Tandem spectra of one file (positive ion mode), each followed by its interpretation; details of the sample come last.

Spectrum(spectrum="F1", selected_ion_mz=670.4663, peaks={653.438: (100, "C40H61O7+"), 670.467: (59, "precursor"), 533.380: (17, "C32H53O6+"), 119.085: (17, "C9H11+"), 413.325: (12, "C24H45O5+"), 267.269: (5, "C18H35O+"), 519.367: 4, 515.376: 3, 617.178: 3})
Ion C40H64NO7+, likely [M+NH4]+ of C40H60O7; structure open. Eluted at 5.5 min.
Chance of each structure for C40H60O7 [M+NH4]+: 30% CCCCCCCCCCCCCCCCCC(=O)OCC(O)C1OC(c2ccc(C)cc2)OC2COC(c3ccc(C)cc3)OC21; 3% CCCCCCCCCCCCCCCCCC(=O)OCC(O)C1OC(c2ccc(C)c(C)c2)OC2COC(c3ccccc3)OC21 (in silico); 3% CCCCCCCCCCCCCCCC(=O)OCC(O)C1OC(c2ccc(CC)cc2)OC2COC(c3ccc(CC)cc3)OC21 (in silico); 64% none of these

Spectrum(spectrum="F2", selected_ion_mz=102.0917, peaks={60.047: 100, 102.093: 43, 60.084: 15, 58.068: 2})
Best ion formula, uncertain: C5H12NO+. Some main peaks are unassigned, so the spectrum may be mixed. Eluted at 5.5 min.

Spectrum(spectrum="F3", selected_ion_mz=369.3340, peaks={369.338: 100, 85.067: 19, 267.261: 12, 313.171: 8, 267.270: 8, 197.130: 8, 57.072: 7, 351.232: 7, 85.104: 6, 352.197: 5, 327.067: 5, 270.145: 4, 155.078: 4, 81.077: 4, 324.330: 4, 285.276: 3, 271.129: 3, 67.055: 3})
Best ion formula, uncertain: C23H45O3+. A better scan would help confirm this. Eluted at 5.6 min.

Spectrum(spectrum="F4", selected_ion_mz=778.5325, peaks={778.533: (100, "precursor"), 719.461: (15, "C39H69NaO8P+"), 595.469: 13, 573.485: 2, 146.981: (1, "C2H5NaO4P+"), 776.045: 1, 465.236: 1})
Best ion formula, uncertain: C42H78NNaO8P+. Eluted at 5.7 min.

Spectrum(spectrum="F5", selected_ion_mz=801.5506, peaks={219.174: (100, "C15H23O+"), 801.551: (81, "precursor"), 784.525: (23, "C48H70N3O6+"), 728.461: 4, 203.142: 4})
[M+NH4]+ of C48H69N3O6; best candidate, uncertain: Irganox 3114, CC(C)(C)c1cc(Cn2c(=O)n(Cc3cc(C(C)(C)C)c(O)c(C(C)(C)C)c3)c(=O)n(Cc3cc(C(C)(C)C)c(O)c(C(C)(C)C)c3)c2=O)cc(C(C)(C)C)c1O. Eluted at 5.7 min.
Chance of each structure for C48H69N3O6 [M+NH4]+: 66% Irganox 3114, CC(C)(C)c1cc(Cn2c(=O)n(Cc3cc(C(C)(C)C)c(O)c(C(C)(C)C)c3)c(=O)n(Cc3cc(C(C)(C)C)c(O)c(C(C)(C)C)c3)c2=O)cc(C(C)(C)C)c1O; 34% none of these

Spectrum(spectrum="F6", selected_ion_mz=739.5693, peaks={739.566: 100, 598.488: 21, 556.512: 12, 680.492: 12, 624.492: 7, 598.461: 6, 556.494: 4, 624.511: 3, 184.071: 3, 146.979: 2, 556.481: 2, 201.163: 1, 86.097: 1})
Best ion formula, uncertain: C40H81N2NaO6P+. A better scan would help confirm this. Eluted at 5.7 min.

Spectrum(spectrum="F7", selected_ion_mz=880.5913, peaks={603.532: (100, "C39H71O4+"), 880.584: (20, "precursor"), 863.563: (15, "C45H84O13P+")})
Ion C45H87NO13P+, likely [M+NH4]+ of C45H83O13P; structure open. Likely class: Glycerophospholipids. Eluted at 6.0 min.

Spectrum(spectrum="F8", selected_ion_mz=887.5674, peaks={627.532: (100, "C41H71O4+"), 887.563: (51, "precursor"), 603.536: (21, "C39H71O4+"), 827.500: 14, 788.529: 13, 341.306: (7, "C21H41O3+"), 603.163: 6, 583.195: 5, 827.458: 4, 740.464: 4, 616.173: 3, 805.543: 3, 341.291: 3, 583.319: 3, 740.492: 2, 805.584: 2})
A weak lead: PI 38:4, C47H83O13P, [M+H]+. Eluted at 6.0 min.

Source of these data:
Organism: Homo sapiens
Material: plasma
Data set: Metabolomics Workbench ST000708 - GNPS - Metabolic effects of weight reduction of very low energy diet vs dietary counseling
